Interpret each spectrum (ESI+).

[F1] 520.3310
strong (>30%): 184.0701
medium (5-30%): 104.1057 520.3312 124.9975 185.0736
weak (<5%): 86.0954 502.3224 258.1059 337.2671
Best ion formula, uncertain: C26H49NO7P+. What was isolated is the M+2 isotope of that ion. tR 6.0 min.

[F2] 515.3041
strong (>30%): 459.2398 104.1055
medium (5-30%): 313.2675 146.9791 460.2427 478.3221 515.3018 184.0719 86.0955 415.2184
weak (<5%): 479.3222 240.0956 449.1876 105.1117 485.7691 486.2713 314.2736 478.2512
Mass differences fit C4H8 to 459.2398. Fragments with one fitting formula: 104.1055 C5H14NO+, 86.0955 C5H12N+. Possible markers: 104.1055 (choline). Formula: undetermined. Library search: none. tR 6.2 min.

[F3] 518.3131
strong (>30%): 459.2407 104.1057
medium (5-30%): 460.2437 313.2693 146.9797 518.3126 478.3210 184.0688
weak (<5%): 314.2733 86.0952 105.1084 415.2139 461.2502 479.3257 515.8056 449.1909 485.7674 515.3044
Mass differences fit C3H9N to 459.2407. Fragments with one fitting formula: 104.1057 C5H14NO+. Possible markers: 104.1057 (choline). Formula: undetermined. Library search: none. tR 6.2 min.

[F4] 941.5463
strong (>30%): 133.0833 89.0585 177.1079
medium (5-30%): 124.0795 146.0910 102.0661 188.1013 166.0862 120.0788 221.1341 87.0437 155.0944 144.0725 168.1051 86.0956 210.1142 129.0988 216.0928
Fragments with one fitting formula: 89.0585 C4H9O2+, 87.0437 C4H7O2+, 86.0956 C5H12N+. Possible markers: 89.0585 (polyethylene glycol unit). Formula: undetermined. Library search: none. tR 4.9 min.

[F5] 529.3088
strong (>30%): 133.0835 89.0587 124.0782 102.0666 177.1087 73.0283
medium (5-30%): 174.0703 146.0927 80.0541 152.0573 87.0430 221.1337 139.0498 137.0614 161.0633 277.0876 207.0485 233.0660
Fragments with one fitting formula: 89.0587 C4H9O2+, 87.0430 C4H7O2+, 73.0283 C3H5O2+. Possible markers: 89.0587 (polyethylene glycol unit). Formula: undetermined. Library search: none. tR 4.9 min.

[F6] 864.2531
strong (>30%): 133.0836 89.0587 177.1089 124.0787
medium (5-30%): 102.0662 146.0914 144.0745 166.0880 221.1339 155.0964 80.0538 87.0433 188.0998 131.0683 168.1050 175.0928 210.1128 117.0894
Fragments with one fitting formula: 89.0587 C4H9O2+, 87.0433 C4H7O2+. Possible markers: 89.0587 (polyethylene glycol unit). Formula: undetermined. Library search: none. tR 4.8 min.

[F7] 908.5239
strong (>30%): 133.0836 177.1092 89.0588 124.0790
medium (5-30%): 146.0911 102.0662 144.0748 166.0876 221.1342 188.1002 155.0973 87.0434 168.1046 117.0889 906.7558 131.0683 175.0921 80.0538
Fragments with one fitting formula: 144.0748 C5H10N3O2+, 89.0588 C4H9O2+, 87.0434 C4H7O2+. Possible markers: 89.0588 (polyethylene glycol unit). Formula: undetermined. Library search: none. tR 4.8 min.

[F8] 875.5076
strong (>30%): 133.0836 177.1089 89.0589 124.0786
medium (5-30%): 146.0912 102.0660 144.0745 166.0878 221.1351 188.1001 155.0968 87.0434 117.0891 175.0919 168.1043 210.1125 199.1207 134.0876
Fragments with one fitting formula: 89.0589 C4H9O2+, 87.0434 C4H7O2+. Possible markers: 89.0589 (polyethylene glycol unit). Formula: undetermined. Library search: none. tR 4.8 min.

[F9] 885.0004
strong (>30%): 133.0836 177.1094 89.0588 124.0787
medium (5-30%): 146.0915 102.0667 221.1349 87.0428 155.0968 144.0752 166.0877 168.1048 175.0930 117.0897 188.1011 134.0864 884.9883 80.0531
Fragments with one fitting formula: 89.0588 C4H9O2+, 87.0428 C4H7O2+. Possible markers: 89.0588 (polyethylene glycol unit). Formula: undetermined. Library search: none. tR 4.8 min.

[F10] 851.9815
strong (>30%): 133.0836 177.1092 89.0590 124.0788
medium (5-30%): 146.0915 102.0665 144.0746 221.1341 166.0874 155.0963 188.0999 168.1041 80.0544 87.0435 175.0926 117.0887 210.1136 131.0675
Fragments with one fitting formula: 144.0746 C5H10N3O2+, 89.0590 C4H9O2+, 87.0435 C4H7O2+. Possible markers: 89.0590 (polyethylene glycol unit). Formula: undetermined. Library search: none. tR 4.8 min.

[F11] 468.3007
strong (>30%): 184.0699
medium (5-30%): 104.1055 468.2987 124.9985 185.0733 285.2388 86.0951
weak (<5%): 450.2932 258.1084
Fragments with one fitting formula: 104.1055 C5H14NO+, 86.0951 C5H12N+. Possible markers: 104.1055 (choline). Formula: undetermined. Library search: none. tR 5.7 min.

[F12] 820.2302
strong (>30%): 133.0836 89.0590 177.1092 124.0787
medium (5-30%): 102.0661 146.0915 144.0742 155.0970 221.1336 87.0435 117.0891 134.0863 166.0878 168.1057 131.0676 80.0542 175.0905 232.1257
Fragments with one fitting formula: 89.0590 C4H9O2+, 87.0435 C4H7O2+. Possible markers: 89.0590 (polyethylene glycol unit). Formula: undetermined. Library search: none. tR 4.8 min.

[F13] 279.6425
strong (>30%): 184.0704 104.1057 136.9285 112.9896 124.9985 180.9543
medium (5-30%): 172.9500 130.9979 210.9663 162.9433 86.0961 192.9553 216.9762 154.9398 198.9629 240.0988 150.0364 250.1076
Formula: undetermined. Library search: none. tR 6.0 min.

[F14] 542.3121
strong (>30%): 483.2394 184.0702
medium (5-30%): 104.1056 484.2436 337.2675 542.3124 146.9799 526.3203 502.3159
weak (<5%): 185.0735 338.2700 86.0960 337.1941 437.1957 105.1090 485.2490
Mass differences fit C3H9N to 483.2394. Fragments with one fitting formula: 104.1056 C5H14NO+. Possible markers: 104.1056 (choline). Formula: undetermined. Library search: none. tR 6.1 min.

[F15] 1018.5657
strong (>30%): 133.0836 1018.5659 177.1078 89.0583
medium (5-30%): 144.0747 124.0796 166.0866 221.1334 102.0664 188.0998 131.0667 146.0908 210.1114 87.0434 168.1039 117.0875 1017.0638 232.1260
Fragments with one fitting formula: 144.0747 C5H10N3O2+, 89.0583 C4H9O2+, 87.0434 C4H7O2+. Possible markers: 89.0583 (polyethylene glycol unit). Formula: undetermined. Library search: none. tR 4.9 min.

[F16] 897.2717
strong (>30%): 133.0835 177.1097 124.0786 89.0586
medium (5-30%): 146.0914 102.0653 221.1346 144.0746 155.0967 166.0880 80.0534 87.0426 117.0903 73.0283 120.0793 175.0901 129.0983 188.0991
Fragments with one fitting formula: 144.0746 C5H10N3O2+, 89.0586 C4H9O2+, 87.0426 C4H7O2+, 73.0283 C3H5O2+. Possible markers: 89.0586 (polyethylene glycol unit). Formula: undetermined. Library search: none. tR 4.9 min.

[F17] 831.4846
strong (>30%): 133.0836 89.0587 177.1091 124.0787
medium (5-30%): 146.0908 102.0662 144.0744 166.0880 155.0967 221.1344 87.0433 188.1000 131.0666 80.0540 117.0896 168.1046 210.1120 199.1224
Fragments with one fitting formula: 89.0587 C4H9O2+, 87.0433 C4H7O2+. Possible markers: 89.0587 (polyethylene glycol unit). Formula: undetermined. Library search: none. tR 4.8 min.

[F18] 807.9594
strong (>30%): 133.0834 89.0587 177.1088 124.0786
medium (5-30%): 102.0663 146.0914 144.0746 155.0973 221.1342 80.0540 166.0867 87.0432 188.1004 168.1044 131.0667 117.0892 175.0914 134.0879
Fragments with one fitting formula: 144.0746 C5H10N3O2+, 89.0587 C4H9O2+, 87.0432 C4H7O2+. Possible markers: 89.0587 (polyethylene glycol unit). Formula: undetermined. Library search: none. tR 4.8 min.

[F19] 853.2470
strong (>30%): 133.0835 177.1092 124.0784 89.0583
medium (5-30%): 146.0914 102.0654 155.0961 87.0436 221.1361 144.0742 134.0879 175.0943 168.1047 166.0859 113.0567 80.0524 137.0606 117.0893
Fragments with one fitting formula: 89.0583 C4H9O2+, 87.0436 C4H7O2+. Possible markers: 89.0583 (polyethylene glycol unit). Formula: undetermined. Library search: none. tR 4.8 min.

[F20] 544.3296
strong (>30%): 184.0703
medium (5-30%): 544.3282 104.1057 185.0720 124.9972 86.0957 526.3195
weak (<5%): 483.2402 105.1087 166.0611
Best ion formula, uncertain: C28H49NO7P+. What was isolated is the M+2 isotope of that ion. tR 6.1 min.

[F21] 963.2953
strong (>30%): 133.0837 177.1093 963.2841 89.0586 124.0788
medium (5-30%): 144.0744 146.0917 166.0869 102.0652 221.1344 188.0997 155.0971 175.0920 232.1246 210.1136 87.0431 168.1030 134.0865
Fragments with one fitting formula: 89.0586 C4H9O2+, 87.0431 C4H7O2+. Possible markers: 89.0586 (polyethylene glycol unit). Formula: undetermined. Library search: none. tR 4.9 min.

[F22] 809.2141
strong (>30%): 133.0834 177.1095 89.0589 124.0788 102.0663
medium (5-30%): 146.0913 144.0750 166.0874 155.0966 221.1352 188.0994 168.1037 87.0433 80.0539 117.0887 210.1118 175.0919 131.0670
Fragments with one fitting formula: 89.0589 C4H9O2+, 87.0433 C4H7O2+. Possible markers: 89.0589 (polyethylene glycol unit). Formula: undetermined. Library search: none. tR 4.8 min.

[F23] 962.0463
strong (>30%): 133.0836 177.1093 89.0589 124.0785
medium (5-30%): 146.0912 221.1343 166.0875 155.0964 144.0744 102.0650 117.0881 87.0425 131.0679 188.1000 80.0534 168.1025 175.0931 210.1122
Fragments with one fitting formula: 89.0589 C4H9O2+, 87.0425 C4H7O2+. Possible markers: 89.0589 (polyethylene glycol unit). Formula: undetermined. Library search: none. tR 4.9 min.

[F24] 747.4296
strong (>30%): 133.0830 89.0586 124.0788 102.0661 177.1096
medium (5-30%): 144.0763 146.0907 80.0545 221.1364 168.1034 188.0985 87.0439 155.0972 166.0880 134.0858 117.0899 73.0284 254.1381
Fragments with one fitting formula: 89.0586 C4H9O2+, 87.0439 C4H7O2+, 73.0284 C3H5O2+. Possible markers: 89.0586 (polyethylene glycol unit). Formula: undetermined. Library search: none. tR 5.0 min.

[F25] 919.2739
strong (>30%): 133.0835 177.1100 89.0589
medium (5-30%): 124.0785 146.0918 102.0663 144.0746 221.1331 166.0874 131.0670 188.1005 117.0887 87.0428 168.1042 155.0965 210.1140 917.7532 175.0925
Fragments with one fitting formula: 144.0746 C5H10N3O2+, 89.0589 C4H9O2+, 87.0428 C4H7O2+. Possible markers: 89.0589 (polyethylene glycol unit). Formula: undetermined. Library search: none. tR 4.8 min.

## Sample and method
Organism or sample type: Homo sapiens
MS platform: impact
Sample: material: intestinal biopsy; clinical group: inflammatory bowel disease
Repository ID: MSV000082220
